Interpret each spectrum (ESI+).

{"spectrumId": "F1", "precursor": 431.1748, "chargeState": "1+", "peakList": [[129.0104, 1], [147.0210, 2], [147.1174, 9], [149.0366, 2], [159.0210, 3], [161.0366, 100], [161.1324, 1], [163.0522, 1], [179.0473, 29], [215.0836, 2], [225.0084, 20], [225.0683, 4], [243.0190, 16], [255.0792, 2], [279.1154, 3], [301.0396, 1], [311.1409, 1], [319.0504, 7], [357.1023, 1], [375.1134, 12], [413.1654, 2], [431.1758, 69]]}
Tentative composition C20H33O6P2+. RT 601 s.
Peak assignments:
m/z 431.1758 C20H33O6P2+ (precursor)
m/z 375.1134 C16H25O6P2+
m/z 319.0504 C12H17O6P2+
m/z 243.0190 C6H13O6P2+
m/z 225.0084 C6H11O5P2+
m/z 161.0366 C6H10O3P+
m/z 147.1174 C11H15+
Structure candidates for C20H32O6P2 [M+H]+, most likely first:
COP1OCC2(CO1)COP(Oc1ccc(C(C)(C)C)cc1C(C)(C)C)OC2 (in silico): 0.18
something else: 0.82

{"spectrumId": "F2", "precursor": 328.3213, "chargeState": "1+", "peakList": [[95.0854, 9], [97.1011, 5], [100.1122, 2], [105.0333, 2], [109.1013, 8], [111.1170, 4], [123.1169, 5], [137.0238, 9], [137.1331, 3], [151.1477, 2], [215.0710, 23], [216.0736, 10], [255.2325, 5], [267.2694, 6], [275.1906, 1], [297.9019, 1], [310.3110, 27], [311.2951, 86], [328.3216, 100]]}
Tentatively NAE 18:0, CCCCCCCCCCCCCCCCCC(=O)NCCO or a related isomer (C20H41NO2, [M+H]+). Likely class: Organonitrogen compounds. RT 662 s.
Peak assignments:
m/z 328.3216 C20H42NO2+ (precursor)
m/z 311.2951 C20H39O2+
m/z 310.3110 C20H40NO+
m/z 267.2694 C18H35O+
m/z 255.2325 C16H31O2+
m/z 123.1169 C9H15+
m/z 111.1170 C8H15+
m/z 109.1013 C8H13+
m/z 97.1011 C7H13+
m/z 95.0854 C7H11+
Structure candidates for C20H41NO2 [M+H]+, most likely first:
NAE 18:0, CCCCCCCCCCCCCCCCCC(=O)NCCO: 0.69
something else: 0.31

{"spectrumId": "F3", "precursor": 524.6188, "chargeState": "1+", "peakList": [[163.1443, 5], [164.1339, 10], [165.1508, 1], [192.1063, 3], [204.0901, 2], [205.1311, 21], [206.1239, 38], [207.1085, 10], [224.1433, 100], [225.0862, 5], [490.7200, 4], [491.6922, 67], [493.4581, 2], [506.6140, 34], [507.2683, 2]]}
Reads as inorganic or metal-containing ion. This scan alone may not settle the call. RT 713 s.

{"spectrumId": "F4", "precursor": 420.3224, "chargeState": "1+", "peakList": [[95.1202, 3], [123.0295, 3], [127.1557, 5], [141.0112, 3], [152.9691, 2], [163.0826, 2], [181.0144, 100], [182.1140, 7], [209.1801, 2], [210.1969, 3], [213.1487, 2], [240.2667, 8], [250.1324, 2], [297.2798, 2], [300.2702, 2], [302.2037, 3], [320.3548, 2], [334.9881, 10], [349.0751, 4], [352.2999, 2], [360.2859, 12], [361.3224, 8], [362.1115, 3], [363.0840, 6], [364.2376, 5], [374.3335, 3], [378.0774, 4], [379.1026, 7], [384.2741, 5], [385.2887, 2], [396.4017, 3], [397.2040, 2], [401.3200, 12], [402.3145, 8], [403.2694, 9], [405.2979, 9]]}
Composition C24H42N3O3+; not identified further. This ion alone may not settle the call. RT 566 s.

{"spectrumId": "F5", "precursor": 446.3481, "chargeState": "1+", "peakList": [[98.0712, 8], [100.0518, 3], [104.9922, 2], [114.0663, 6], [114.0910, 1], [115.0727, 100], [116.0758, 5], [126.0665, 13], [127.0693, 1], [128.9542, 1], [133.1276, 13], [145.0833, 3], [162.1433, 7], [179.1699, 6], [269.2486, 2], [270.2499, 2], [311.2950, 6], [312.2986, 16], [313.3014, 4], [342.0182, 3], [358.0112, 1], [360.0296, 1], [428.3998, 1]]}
Small ions: 126.0665 C5H8N3O+, 114.0663 C4H8N3O+, 98.0712 C4H8N3+. Formula: undetermined. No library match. RT 659 s.

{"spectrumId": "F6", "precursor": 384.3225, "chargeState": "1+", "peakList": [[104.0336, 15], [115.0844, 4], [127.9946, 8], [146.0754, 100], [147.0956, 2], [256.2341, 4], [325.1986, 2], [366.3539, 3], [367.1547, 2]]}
Composition C21H42N3O3+; not identified further. This scan alone may not settle the call. RT 605 s.

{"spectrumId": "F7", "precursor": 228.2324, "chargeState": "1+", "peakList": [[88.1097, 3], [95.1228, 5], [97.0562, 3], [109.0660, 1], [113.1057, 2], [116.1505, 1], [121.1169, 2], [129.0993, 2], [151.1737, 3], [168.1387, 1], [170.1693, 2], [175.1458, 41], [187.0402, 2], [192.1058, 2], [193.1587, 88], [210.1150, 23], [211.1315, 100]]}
Tentative composition C14H30NO+. This scan alone may not settle the call. Much of the strong signal is not assigned to this ion. RT 627 s.

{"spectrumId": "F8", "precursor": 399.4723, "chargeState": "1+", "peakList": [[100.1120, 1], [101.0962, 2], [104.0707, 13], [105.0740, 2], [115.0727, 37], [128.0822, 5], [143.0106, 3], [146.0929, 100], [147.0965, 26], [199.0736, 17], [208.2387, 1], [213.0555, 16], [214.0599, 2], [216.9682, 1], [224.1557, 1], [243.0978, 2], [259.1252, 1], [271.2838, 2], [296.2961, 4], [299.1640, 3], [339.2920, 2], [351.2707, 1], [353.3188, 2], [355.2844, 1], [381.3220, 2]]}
Small ions: 128.0822 C5H10N3O+, 104.0707 C4H10NO2+. Formula: undetermined. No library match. RT 665 s.

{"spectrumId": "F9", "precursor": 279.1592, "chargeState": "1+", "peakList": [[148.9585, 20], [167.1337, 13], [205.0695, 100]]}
Tentative composition C16H23O4+. Much of the strong signal is not assigned to this ion. RT 706 s.

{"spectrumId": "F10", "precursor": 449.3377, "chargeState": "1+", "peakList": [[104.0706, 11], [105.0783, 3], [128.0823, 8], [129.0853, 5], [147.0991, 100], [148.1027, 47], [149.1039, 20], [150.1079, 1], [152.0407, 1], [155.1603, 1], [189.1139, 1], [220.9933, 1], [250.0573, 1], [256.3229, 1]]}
Tentative composition C26H45N2O4+. This scan alone may not settle the call. Much of the strong signal is not assigned to this ion. RT 701 s.

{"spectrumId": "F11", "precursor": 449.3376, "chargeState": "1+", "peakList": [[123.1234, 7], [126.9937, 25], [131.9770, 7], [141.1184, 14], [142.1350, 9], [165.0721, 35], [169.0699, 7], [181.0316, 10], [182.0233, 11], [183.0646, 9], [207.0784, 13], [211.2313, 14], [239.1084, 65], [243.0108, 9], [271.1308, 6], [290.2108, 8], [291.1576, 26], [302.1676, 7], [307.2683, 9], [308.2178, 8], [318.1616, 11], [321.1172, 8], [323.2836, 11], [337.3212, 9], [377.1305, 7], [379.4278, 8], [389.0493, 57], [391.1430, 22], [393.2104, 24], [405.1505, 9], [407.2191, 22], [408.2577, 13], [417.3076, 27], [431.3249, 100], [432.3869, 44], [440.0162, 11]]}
Tentative composition C26H45N2O4+. This scan alone may not settle the call. RT 685 s.

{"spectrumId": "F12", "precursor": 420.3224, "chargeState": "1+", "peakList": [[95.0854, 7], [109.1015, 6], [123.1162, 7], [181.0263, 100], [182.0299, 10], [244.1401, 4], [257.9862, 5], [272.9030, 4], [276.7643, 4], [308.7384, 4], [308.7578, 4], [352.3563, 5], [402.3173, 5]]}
Composition C24H42N3O3+; not identified further. This ion alone may not settle the call. RT 566 s.

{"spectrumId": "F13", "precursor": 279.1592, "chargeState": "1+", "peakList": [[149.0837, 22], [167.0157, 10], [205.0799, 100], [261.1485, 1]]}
Composition C16H23O4+; not identified further. This scan alone may not settle the call. Much of the strong signal is not assigned to this ion. RT 681 s.

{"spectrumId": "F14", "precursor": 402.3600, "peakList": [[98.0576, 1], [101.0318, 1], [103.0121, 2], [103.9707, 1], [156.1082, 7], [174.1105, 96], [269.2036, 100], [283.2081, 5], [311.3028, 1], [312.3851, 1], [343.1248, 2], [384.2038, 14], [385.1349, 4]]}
Composition C23H48NO4+; not identified further. This scan alone may not settle the call. Much of the strong signal is not assigned to this ion. RT 628 s.

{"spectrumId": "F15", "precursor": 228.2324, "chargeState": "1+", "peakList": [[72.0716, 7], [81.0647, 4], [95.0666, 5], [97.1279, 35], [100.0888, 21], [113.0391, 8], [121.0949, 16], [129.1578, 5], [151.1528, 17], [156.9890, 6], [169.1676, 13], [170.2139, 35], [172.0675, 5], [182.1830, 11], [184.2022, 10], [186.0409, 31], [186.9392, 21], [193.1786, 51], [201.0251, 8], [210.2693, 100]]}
Composition C14H30NO+; not identified further. This scan alone may not settle the call. RT 569 s.

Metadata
Organism: Homo sapiens
Mass spectrometer: LTQ Velos ETD
This injection: clinical group: reference population, no known metabolic disease; method: LC-MS/MS lipidomics, positive mode; material: cerebrospinal fluid
Title: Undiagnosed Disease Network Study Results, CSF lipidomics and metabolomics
